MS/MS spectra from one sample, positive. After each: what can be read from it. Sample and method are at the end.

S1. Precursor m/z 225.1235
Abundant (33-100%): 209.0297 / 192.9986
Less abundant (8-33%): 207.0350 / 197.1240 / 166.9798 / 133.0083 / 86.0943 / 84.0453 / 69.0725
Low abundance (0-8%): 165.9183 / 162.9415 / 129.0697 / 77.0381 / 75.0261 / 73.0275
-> Ion formula probably C11H17N2O3+. A better scan would help confirm this. Much of the strong signal is not assigned to this ion. tR 4.3 min.

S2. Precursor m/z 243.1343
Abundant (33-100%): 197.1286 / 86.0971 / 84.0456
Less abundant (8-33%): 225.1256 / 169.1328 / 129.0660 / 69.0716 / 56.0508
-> Ion formula probably C11H19N2O4+. This ion alone may not settle the call. tR 4.3 min.
Assigned peaks: m/z 197.1286 C10H17N2O2+ | m/z 129.0660 C5H9N2O2+ | m/z 86.0971 C5H12N+

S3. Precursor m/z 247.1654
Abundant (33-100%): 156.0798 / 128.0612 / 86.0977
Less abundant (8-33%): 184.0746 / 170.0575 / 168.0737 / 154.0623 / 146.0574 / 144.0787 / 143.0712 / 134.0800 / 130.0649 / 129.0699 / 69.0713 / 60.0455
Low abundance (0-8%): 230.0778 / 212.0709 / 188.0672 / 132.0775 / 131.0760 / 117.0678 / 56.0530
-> Ion formula probably C11H23N2O4+. A better scan would help confirm this. tR 4.3 min.

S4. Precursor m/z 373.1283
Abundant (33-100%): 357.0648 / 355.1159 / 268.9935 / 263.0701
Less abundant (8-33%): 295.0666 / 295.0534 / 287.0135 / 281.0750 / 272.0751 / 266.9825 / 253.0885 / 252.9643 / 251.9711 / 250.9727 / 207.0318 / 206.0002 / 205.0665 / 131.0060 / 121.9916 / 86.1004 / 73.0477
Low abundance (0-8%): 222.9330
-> Ion formula probably C20H21O7+. Much of the strong signal is not assigned to this ion. tR 4.3 min.

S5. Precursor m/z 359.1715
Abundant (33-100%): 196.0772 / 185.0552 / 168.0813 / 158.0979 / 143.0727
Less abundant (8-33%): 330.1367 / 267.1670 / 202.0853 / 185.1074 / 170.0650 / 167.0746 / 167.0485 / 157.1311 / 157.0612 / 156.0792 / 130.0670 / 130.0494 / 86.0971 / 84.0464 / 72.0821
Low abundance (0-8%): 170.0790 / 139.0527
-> Likely formula C18H22N4O4 ([M+H]+, ion C18H23N4O4+). tR 4.4 min.

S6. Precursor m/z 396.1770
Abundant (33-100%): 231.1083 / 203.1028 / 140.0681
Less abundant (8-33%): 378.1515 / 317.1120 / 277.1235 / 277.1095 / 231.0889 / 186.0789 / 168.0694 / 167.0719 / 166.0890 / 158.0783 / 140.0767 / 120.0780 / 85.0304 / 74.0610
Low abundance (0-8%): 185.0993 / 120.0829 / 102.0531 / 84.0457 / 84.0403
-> Ion formula probably C18H26N3O7+. tR 4.4 min.
Assigned peaks: m/z 317.1120 C16H17N2O5+ | m/z 231.0889 C13H13NO3+• | m/z 203.1028 C8H15N2O4+ | m/z 186.0789 C11H10N2O+• | m/z 168.0694 C11H8N2+• | m/z 74.0610 C3H8NO+
Candidates for C18H25N3O7 [M+H]+, with the chance of each: Glu-Thr-Phe, CC(O)C(NC(=O)C(N)CCC(=O)O)C(=O)NC(Cc1ccccc1)C(=O)O: 0.08 | Thr-Glu-Phe, CC(O)C(N)C(=O)NC(CCC(=O)O)C(=O)NC(Cc1ccccc1)C(=O)O: 0.07 | not listed: 0.85

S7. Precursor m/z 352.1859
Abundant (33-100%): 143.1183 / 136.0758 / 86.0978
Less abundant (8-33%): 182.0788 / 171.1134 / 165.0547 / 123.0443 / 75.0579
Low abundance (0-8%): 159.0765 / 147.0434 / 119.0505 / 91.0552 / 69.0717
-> Tentatively Gly-Ile-Tyr, CCC(C)C(NC(=O)CN)C(=O)NC(Cc1ccc(O)cc1)C(=O)O or a related isomer (C17H25N3O5, [M+H]+). tR 4.4 min.
Assigned peaks: m/z 171.1134 C8H15N2O2+ | m/z 165.0547 C9H9O3+ | m/z 159.0765 C6H11N2O3+ | m/z 147.0434 C9H7O2+ | m/z 143.1183 C7H15N2O+ | m/z 136.0758 C8H10NO+ | m/z 123.0443 C7H7O2+ | m/z 91.0552 C7H7+
Candidates for C17H25N3O5 [M+H]+, with the chance of each: Gly-Leu-Tyr, CC(C)CC(NC(=O)CN)C(=O)NC(Cc1ccc(O)cc1)C(=O)O: 0.20 | Gly-Ile-Tyr, CCC(C)C(NC(=O)CN)C(=O)NC(Cc1ccc(O)cc1)C(=O)O: 0.12 | not listed: 0.68

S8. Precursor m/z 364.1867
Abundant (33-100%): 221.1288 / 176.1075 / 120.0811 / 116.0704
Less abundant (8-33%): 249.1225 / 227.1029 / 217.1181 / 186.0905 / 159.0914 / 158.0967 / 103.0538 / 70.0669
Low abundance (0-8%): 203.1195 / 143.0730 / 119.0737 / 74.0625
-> Likely Phe-Thr-Pro, CC(O)C(NC(=O)C(N)Cc1ccccc1)C(=O)N1CCCC1C(=O)O or a close isomer (C18H25N3O5, [M+H]+). tR 4.4 min.
Assigned peaks: m/z 249.1225 C13H17N2O3+ | m/z 227.1029 C10H15N2O4+ | m/z 221.1288 C12H17N2O2+ | m/z 217.1181 C9H17N2O4+ | m/z 176.1075 C11H14NO+ | m/z 159.0914 C10H11N2+ | m/z 158.0967 C11H12N+ | m/z 120.0811 C8H10N+ | m/z 116.0704 C5H10NO2+ | m/z 103.0538 C8H7+
Candidates for C18H25N3O5 [M+H]+, with the chance of each: Phe-Thr-Pro, CC(O)C(NC(=O)C(N)Cc1ccccc1)C(=O)N1CCCC1C(=O)O: 0.73 | not listed: 0.27

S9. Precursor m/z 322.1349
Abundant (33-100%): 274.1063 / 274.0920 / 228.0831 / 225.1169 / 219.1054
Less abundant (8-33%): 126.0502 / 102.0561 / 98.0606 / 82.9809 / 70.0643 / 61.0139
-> Ion formula probably C13H21N3NaO5+. This ion alone may not settle the call. tR 4.4 min.

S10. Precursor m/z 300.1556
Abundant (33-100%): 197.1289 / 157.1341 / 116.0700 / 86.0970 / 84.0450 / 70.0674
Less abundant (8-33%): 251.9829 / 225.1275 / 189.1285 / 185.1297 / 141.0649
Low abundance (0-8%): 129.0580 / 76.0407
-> Likely formula C13H21N3O5 ([M+H]+, ion C13H22N3O5+). tR 4.5 min.
Assigned peaks: m/z 197.1289 C10H17N2O2+ | m/z 185.1297 C9H17N2O2+ | m/z 157.1341 C8H17N2O+ | m/z 116.0700 C5H10NO2+ | m/z 86.0970 C5H12N+ | m/z 84.0450 C4H6NO+

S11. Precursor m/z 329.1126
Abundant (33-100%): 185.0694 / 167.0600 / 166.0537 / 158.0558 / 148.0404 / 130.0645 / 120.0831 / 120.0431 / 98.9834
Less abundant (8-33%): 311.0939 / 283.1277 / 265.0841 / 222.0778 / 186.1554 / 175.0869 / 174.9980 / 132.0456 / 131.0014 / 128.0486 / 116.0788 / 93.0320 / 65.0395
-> Losses from the precursor: C6H10O5 to 167.0600. By mass alone: 130.0645 C9H8N+, 65.0395 C5H5+. tR 4.5 min.

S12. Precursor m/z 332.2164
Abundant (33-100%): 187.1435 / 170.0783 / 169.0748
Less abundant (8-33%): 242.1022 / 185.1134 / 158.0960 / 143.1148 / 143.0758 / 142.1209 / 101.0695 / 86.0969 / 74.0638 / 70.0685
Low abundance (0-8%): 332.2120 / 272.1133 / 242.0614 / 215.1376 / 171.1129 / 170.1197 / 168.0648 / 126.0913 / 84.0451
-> Likely formula C15H29N3O5 ([M+H]+, ion C15H30N3O5+). A better scan would help confirm this. tR 4.5 min.
Assigned peaks: m/z 187.1435 C9H19N2O2+ | m/z 171.1129 C8H15N2O2+ | m/z 170.0783 C3H12N3O5+ | m/z 168.0648 C8H10NO3+ | m/z 158.0960 C11H12N+ | m/z 126.0913 C7H12NO+ | m/z 86.0969 C5H12N+ | m/z 84.0451 C4H6NO+
Candidates for C15H29N3O5 [M+H]+, with the chance of each: Thr-Leu-Val, CC(C)CC(NC(=O)C(N)C(C)O)C(=O)NC(C(=O)O)C(C)C: 0.12 | Thr-Ile-Val, CCC(C)C(NC(=O)C(N)C(C)O)C(=O)NC(C(=O)O)C(C)C: 0.08 | not listed: 0.80

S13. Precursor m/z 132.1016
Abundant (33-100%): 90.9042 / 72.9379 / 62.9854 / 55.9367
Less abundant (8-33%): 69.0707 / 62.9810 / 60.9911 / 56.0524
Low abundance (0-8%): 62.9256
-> The ion is C6H14NO2+. Much of the strong signal is not assigned to this ion. tR 4.5 min.

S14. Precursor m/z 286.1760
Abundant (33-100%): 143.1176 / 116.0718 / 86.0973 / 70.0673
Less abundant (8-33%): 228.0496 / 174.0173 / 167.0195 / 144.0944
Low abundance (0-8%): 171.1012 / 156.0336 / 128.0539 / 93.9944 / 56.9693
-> Likely formula C13H23N3O4 ([M+H]+, ion C13H24N3O4+). A better scan would help confirm this. tR 4.6 min.
Assigned peaks: m/z 171.1012 C9H15O3+ | m/z 143.1176 C7H15N2O+ | m/z 116.0718 C5H10NO2+ | m/z 86.0973 C5H12N+
Candidates for C13H23N3O4 [M+H]+, with the chance of each: Ala-Val-Pro, CC(N)C(=O)NC(C(=O)N1CCCC1C(=O)O)C(C)C: 0.46 | Val-Ala-Pro, CC(NC(=O)C(N)C(C)C)C(=O)N1CCCC1C(=O)O: 0.04 | CC(C)CC(N)C(=O)NCC(=O)N1CCCC1C(=O)O: 0.03 | not listed: 0.47

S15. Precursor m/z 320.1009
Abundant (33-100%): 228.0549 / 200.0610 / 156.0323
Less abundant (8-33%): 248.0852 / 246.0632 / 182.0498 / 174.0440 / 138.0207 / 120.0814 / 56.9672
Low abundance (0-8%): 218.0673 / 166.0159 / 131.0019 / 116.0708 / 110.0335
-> Losses from the precursor: C6H10O4 to 174.0440. By mass alone: 120.0814 C8H10N+, 116.0708 C5H10NO2+. tR 4.6 min.

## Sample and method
Source given for the study: vinegar
Acquired on: Agilent 5977B,  TripleTOF5600
Material: commercial vinegar
Data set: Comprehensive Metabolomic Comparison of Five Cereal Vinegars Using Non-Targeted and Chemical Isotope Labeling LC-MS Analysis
Keywords: GC-MS, LC-MS
